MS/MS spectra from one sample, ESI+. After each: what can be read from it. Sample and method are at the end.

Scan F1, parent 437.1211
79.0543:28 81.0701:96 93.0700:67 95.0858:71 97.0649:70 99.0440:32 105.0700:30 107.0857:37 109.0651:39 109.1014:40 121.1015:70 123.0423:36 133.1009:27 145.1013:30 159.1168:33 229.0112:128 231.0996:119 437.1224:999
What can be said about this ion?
Tentative composition C22H22NaO8+. Estimated probability 0.80. RT = 10.8 min.
Annotated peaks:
- 437.1224 precursor
- 231.0996 C12H16NaO3+
- 229.0112 C10H6NaO5+
- 159.1168 C12H15+
- 145.1013 C11H13+
- 133.1009 C10H13+
- 123.0423 C5H8NaO2+
- 121.1015 C9H13+
- 109.1014 C8H13+
- 109.0651 C7H9O+
- 107.0857 C8H11+
- 105.0700 C8H9+
- 99.0440 C5H7O2+
- 97.0649 C6H9O+
- 95.0858 C7H11+
- 93.0700 C7H9+
- 81.0701 C6H9+
- 79.0543 C6H7+

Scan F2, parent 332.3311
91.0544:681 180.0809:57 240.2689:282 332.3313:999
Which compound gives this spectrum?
[M]+ of C23H42N; probably Benzyl-dimethyl-tetradecylammonium, CCCCCCCCCCCCCC[N+](C)(C)Cc1ccccc1 or a near isomer. Likely class: Benzene and substituted derivatives. Estimated probability 0.71. RT = 10.8 min.
Annotated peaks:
- 332.3313 precursor
- 240.2689 C16H34N+ loss of C7H8
- 91.0544 C7H7+
Structure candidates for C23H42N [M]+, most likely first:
- Benzyl-dimethyl-tetradecylammonium, CCCCCCCCCCCCCC[N+](C)(C)Cc1ccccc1, p=0.71
- none of these, p=0.29

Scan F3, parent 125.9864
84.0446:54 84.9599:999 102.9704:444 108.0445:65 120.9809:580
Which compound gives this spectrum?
Likely calcium adduct ion: CaC3H4NO2+. Estimated probability 0.65. RT = 10.9 min

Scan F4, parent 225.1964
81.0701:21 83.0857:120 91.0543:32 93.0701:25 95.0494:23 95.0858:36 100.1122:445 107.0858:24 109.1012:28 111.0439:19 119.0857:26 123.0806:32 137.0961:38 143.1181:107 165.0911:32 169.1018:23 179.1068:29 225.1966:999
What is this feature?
[M+H]+ of C13H24N2O; best candidate, uncertain: Dicyclohexylurea, O=C(NC1CCCCC1)NC1CCCCC1. Estimated probability 0.69. RT = 10.9 min.
Annotated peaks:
- 225.1966 precursor
- 143.1181 C7H15N2O+ loss of C6H10
- 137.0961 C9H13O+ loss of C4H12N2
- 123.0806 C8H11O+ loss of C5H14N2
- 119.0857 C9H11+ loss of C4H14N2O
- 109.1012 C8H13+ loss of C5H12N2O
- 107.0858 C8H11+ loss of C5H14N2O
- 100.1122 C6H14N+ loss of C7H11NO
- 95.0858 C7H11+ loss of C6H14N2O
- 95.0494 C6H7O+ loss of C7H18N2
- 93.0701 C7H9+ loss of C6H16N2O
- 91.0543 C7H7+ loss of C6H18N2O
- 83.0857 C6H11+ loss of C7H14N2O
- 81.0701 C6H9+ loss of C7H16N2O
Structure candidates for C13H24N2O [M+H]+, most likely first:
- Dicyclohexylurea, O=C(NC1CCCCC1)NC1CCCCC1, p=0.69
- none of these, p=0.31

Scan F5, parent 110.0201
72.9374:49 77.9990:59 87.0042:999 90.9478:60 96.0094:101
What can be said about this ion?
Likely magnesium adduct ion: MgC2H4N3O+. Estimated probability 0.92. RT = 10.9 min

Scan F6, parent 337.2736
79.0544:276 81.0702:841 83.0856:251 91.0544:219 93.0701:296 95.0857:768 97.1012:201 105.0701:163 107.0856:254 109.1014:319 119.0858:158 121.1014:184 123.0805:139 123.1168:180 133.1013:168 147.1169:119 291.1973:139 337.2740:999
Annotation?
A weak lead: MG 18:2, C21H38O4, [M+H-H2O]+. Estimated probability 0.57. RT = 11.0 min.
Annotated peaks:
- 337.2740 precursor
- 147.1169 C11H15+ loss of C10H22O3
- 133.1013 C10H13+
- 123.1168 C9H15+
- 123.0805 C8H11O+
- 121.1014 C9H13+
- 119.0858 C9H11+
- 109.1014 C8H13+
- 107.0856 C8H11+
- 105.0701 C8H9+
- 97.1012 C7H13+
- 95.0857 C7H11+
- 93.0701 C7H9+
- 91.0544 C7H7+
- 83.0856 C6H11+
- 81.0702 C6H9+
- 79.0544 C6H7+

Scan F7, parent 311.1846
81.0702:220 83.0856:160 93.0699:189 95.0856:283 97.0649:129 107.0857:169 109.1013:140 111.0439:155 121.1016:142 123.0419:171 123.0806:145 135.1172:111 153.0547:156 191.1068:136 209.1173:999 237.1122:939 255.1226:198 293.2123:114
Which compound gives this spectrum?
Likely formula C17H26O5 ([M+H]+, ion C17H27O5+). Estimated probability 0.90. RT = 11.0 min.
Annotated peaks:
- 255.1226 C13H19O5+ loss of C4H8
- 237.1122 C13H17O4+ loss of C4H10O
- 209.1173 C12H17O3+ loss of C5H10O2
- 191.1068 C12H15O2+ loss of C5H12O3
- 153.0547 C8H9O3+ loss of C9H18O2
- 135.1172 C10H15+ loss of C7H12O5
- 123.0806 C8H11O+ loss of C9H16O4
- 121.1016 C9H13+ loss of C8H14O5
- 111.0439 C6H7O2+
- 109.1013 C8H13+
- 107.0857 C8H11+
- 97.0649 C6H9O+
- 95.0856 C7H11+
- 93.0699 C7H9+
- 83.0856 C6H11+
- 81.0702 C6H9+

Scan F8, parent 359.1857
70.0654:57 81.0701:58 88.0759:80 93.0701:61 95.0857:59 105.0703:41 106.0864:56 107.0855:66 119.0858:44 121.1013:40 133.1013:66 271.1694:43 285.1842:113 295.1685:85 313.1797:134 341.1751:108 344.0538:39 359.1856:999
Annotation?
Precursor loses H2O to 341.1751, CH2O2 to 313.1797, C2H2O3 to 285.1842. By mass alone: 133.1013 C10H13+, 121.1013 C9H13+, 119.0858 C9H11+, 107.0855 C8H11+, 106.0864 C4H12NO2+, 105.0703 C8H9+, 95.0857 C7H11+, 93.0701 C7H9+, 88.0759 C4H10NO+, 81.0701 C6H9+, 70.0654 C4H8N+. No confident formula. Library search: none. RT = 11.0 min

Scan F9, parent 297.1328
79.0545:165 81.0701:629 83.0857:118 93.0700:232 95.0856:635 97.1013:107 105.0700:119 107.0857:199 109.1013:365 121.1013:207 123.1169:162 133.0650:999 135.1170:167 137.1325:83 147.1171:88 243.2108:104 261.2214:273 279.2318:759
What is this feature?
Likely formula C15H20O6 ([M+H]+, ion C15H21O6+). Estimated probability 0.71. RT = 11.1 min.
Annotated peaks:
- 147.1171 C11H15+ loss of C4H6O6
- 137.1325 C10H17+ loss of C5H4O6
- 135.1170 C10H15+ loss of C5H6O6
- 133.0650 C9H9O+ loss of C6H12O5
- 123.1169 C9H15+ loss of C6H6O6
- 121.1013 C9H13+ loss of C6H8O6
- 109.1013 C8H13+ loss of C7H8O6
- 107.0857 C8H11+ loss of C7H10O6
- 105.0700 C8H9+ loss of C7H12O6
- 97.1013 C7H13+
- 95.0856 C7H11+
- 93.0700 C7H9+
- 83.0857 C6H11+
- 81.0701 C6H9+
- 79.0545 C6H7+

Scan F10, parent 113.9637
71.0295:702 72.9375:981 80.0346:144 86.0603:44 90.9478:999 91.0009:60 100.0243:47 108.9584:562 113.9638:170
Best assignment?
Likely iron adduct ion: FeC2H4NO+. Estimated probability 0.97. RT = 11.1 min

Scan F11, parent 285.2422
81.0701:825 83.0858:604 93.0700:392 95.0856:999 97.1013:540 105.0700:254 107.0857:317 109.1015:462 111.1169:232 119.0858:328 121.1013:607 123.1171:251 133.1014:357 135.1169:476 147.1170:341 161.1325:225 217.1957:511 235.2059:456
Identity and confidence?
The ion is C17H33O3+. Likely class: Fatty Acyls. Estimated probability 1.00. RT = 11.2 min.
Annotated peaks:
- 235.2059 C16H27O+ loss of CH6O2
- 217.1957 C16H25+ loss of CH8O3
- 147.1170 C11H15+ loss of C6H18O3
- 135.1169 C10H15+ loss of C7H18O3
- 133.1014 C10H13+ loss of C7H20O3
- 123.1171 C9H15+ loss of C8H18O3
- 121.1013 C9H13+ loss of C8H20O3
- 119.0858 C9H11+ loss of C8H22O3
- 111.1169 C8H15+ loss of C9H18O3
- 109.1015 C8H13+ loss of C9H20O3
- 107.0857 C8H11+ loss of C9H22O3
- 105.0700 C8H9+ loss of C9H24O3
- 97.1013 C7H13+ loss of C10H20O3
- 95.0856 C7H11+ loss of C10H22O3
- 93.0700 C7H9+ loss of C10H24O3
- 83.0858 C6H11+
- 81.0701 C6H9+

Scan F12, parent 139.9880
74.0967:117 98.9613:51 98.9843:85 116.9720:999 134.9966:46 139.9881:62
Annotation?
Likely inorganic or metal-containing ion. Estimated probability 0.80. RT = 11.2 min

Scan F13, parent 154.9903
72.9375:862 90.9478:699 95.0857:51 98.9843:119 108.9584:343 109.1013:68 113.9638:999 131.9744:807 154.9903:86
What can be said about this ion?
Likely inorganic or metal-containing ion. Estimated probability 0.80. RT = 11.2 min

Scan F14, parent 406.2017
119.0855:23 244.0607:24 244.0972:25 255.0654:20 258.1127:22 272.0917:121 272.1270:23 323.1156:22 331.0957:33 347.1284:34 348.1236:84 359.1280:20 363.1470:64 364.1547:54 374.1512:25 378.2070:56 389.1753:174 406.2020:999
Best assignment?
Precursor loses NH3 to 389.1753, CO to 378.2070, C3H6 to 364.1547, C3H9N to 347.1284. Candidate ion formulas, none certain: C25H28NO4+ (score 0.83, explains 84%); C17H32N3O6S+ (score 0.15, explains 88%). Under C25H28NO4+: peaks explained: 389.1753 C25H25O4+, 378.2070 C24H28NO3+, 364.1547 C22H22NO4+, 348.1236 C21H18NO4+, 347.1284 C22H19O4+, 272.0917 C15H14NO4+, 258.1127 C15H16NO3+, 255.0654 C15H11O4+, 244.0972 C14H14NO3+, 244.0607 C13H10NO4+, 119.0855 C9H11+. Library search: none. RT = 11.2 min

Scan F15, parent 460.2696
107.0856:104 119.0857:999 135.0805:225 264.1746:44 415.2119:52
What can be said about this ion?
Candidate ion formulas, none certain: C26H38NO6+ (score 0.85, explains 100%). Under C26H38NO6+: peaks explained: 415.2119 C24H31O6+, 264.1746 C19H22N+, 135.0805 C9H11O+, 119.0857 C9H11+, 107.0856 C8H11+. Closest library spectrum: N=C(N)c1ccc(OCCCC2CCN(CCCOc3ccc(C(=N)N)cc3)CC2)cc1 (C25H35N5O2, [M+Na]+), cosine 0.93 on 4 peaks; too weak to name it. RT = 11.2 min

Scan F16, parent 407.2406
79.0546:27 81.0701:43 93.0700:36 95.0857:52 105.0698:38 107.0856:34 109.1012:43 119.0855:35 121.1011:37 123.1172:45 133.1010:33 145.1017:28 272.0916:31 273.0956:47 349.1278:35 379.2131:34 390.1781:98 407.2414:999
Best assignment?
Likely formula C21H36O6 ([M+Na]+, ion C21H36NaO6+). A better scan would help confirm this. Estimated probability 0.77. RT = 11.3 min.
Annotated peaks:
- 407.2414 precursor
- 145.1017 C11H13+
- 133.1010 C10H13+
- 123.1172 C9H15+
- 121.1011 C9H13+
- 119.0855 C9H11+
- 109.1012 C8H13+
- 107.0856 C8H11+
- 105.0698 C8H9+
- 95.0857 C7H11+
- 93.0700 C7H9+
- 81.0701 C6H9+
- 79.0546 C6H7+

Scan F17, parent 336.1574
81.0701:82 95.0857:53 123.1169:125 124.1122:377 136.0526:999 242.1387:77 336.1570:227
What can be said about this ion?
Tentative composition C15H27ClNO5+. Estimated probability 0.50. RT = 11.3 min.
Annotated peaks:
- 336.1570 precursor
- 242.1387 C12H20NO4+ loss of C3H7ClO
- 136.0526 C5H11ClNO+
- 124.1122 C8H14N+
- 123.1169 C9H15+
- 95.0857 C7H11+
- 81.0701 C6H9+
Structure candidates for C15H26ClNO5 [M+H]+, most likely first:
- CC1(C)CC(OC(=O)CCC(=O)O)CC(C)(C)N1OCCCl (in silico), p=0.15
- none of these, p=0.85

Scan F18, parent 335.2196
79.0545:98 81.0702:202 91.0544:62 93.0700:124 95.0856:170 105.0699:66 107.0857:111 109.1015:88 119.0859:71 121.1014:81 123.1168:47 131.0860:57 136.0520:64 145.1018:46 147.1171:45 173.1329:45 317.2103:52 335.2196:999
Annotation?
Likely formula C18H32O4 ([M+Na]+, ion C18H32NaO4+). Estimated probability 0.89. RT = 11.3 min.
Annotated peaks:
- 335.2196 precursor
- 317.2103 C18H30NaO3+ loss of H2O
- 173.1329 C13H17+ loss of C5H15NaO4
- 147.1171 C11H15+ loss of C7H17NaO4
- 145.1018 C11H13+ loss of C7H19NaO4
- 136.0520 C8H8O2+•
- 131.0860 C10H11+
- 123.1168 C9H15+
- 121.1014 C9H13+
- 119.0859 C9H11+
- 109.1015 C8H13+
- 107.0857 C8H11+
- 105.0699 C8H9+
- 95.0856 C7H11+
- 93.0700 C7H9+
- 91.0544 C7H7+
- 81.0702 C6H9+
- 79.0545 C6H7+

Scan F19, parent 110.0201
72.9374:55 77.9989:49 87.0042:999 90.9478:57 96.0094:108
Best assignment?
Likely magnesium adduct ion: MgC2H4N3O+. Estimated probability 0.92. RT = 11.3 min

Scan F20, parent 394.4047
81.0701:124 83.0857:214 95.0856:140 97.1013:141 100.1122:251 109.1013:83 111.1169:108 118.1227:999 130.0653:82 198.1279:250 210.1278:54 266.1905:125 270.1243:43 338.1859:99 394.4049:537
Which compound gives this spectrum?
Tentative composition C26H52NO+. Estimated probability 0.72. RT = 11.3 min.
Annotated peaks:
- 394.4049 precursor
- 118.1227 C6H16NO+
- 111.1169 C8H15+
- 109.1013 C8H13+
- 100.1122 C6H14N+
- 97.1013 C7H13+
- 95.0856 C7H11+
- 83.0857 C6H11+
- 81.0701 C6H9+

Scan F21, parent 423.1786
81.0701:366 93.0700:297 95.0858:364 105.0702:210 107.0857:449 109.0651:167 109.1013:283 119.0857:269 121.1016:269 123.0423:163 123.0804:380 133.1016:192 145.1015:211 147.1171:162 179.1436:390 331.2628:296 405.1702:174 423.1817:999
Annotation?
Tentative composition C25H27O6+. A better scan would help confirm this. Estimated probability 0.76. RT = 11.5 min.
Annotated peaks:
- 423.1817 precursor
- 405.1702 C25H25O5+ loss of H2O
- 179.1436 C12H19O+
- 147.1171 C11H15+
- 145.1015 C11H13+
- 133.1016 C10H13+
- 123.0804 C8H11O+
- 121.1016 C9H13+
- 119.0857 C9H11+
- 109.1013 C8H13+
- 109.0651 C7H9O+
- 107.0857 C8H11+
- 105.0702 C8H9+
- 95.0858 C7H11+
- 93.0700 C7H9+
- 81.0701 C6H9+
Structure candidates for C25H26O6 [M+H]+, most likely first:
- Lupinenol, CC(C)=CCc1c(O)c2c(c3cc(C(C)(C)O)oc13)OC(c1ccc(O)cc1)CC2=O, p=0.11
- CC(C)=CCc1c2c(c(O)c3c1OC(c1ccc(O)cc1)CC3=O)C=CC(C)(CO)O2, p=0.04
- CC(C)=CCc1c2c(c(O)c3c1OC1(C)COC3C1)C(=O)CC(c1ccc(O)cc1)O2, p=0.03
- none of these, p=0.82

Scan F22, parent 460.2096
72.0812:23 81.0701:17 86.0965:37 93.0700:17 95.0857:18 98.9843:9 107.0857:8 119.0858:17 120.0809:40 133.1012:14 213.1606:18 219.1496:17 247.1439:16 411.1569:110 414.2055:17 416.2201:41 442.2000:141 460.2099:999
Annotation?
Precursor loses H2O to 442.2000, CO2 to 416.2201, CH2O2 to 414.2055. By mass alone: 133.1012 C10H13+, 120.0809 C8H10N+, 119.0858 C9H11+, 107.0857 C8H11+, 95.0857 C7H11+, 93.0700 C7H9+, 86.0965 C5H12N+, 81.0701 C6H9+, 72.0812 C4H10N+. Candidate ion formulas, none certain: C23H30N3O7+ (score 0.35, explains 93%). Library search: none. RT = 11.5 min

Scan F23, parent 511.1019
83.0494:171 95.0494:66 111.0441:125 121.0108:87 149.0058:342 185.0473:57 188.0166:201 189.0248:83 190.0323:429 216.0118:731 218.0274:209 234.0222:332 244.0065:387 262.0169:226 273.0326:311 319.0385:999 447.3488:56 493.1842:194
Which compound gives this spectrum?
By mass alone: 95.0494 C6H7O+, 83.0494 C5H7O+. No confident formula. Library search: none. RT = 11.5 min

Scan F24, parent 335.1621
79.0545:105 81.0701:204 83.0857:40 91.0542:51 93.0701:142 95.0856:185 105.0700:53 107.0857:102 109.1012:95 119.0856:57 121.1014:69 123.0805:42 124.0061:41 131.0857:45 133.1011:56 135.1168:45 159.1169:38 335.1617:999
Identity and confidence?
Candidate ion formulas, none certain: C15H28O6P+ (score 0.79, explains 93%); C20H24NaO3+ (score 0.09, explains 93%). Top candidate: [M+H]+ of C15H27O6P. Under C15H28O6P+: assigned ions: 159.1169 C12H15+, 135.1168 C10H15+, 133.1011 C10H13+, 131.0857 C10H11+, 123.0805 C8H11O+, 121.1014 C9H13+, 119.0856 C9H11+, 109.1012 C8H13+, 107.0857 C8H11+, 105.0700 C8H9+, 95.0856 C7H11+, 93.0701 C7H9+, 91.0542 C7H7+, 83.0857 C6H11+, 81.0701 C6H9+, 79.0545 C6H7+. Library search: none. RT = 11.6 min

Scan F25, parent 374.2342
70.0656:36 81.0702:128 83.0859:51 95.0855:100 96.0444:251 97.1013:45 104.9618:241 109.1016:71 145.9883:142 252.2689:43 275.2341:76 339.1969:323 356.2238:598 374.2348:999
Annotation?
Tentative composition C17H37NNaO4S+. Estimated probability 0.66. RT = 11.6 min.
Annotated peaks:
- 374.2348 precursor
- 356.2238 C17H35NNaO3S+ loss of H2O
- 145.9883 C2H5NNaO3S+
- 109.1016 C8H13+
- 104.9618 H2NaO3S+
- 97.1013 C7H13+
- 96.0444 C5H6NO+
- 95.0855 C7H11+
- 83.0859 C6H11+
- 81.0702 C6H9+
- 70.0656 C4H8N+

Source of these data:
Organism: Solanum lycopersicum
Instrument: Q Exactive
Extract: moist swab (50% ethanol)
Material: Surface
Method: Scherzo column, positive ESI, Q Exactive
Data set: Tomato Endophyte Positive Mode
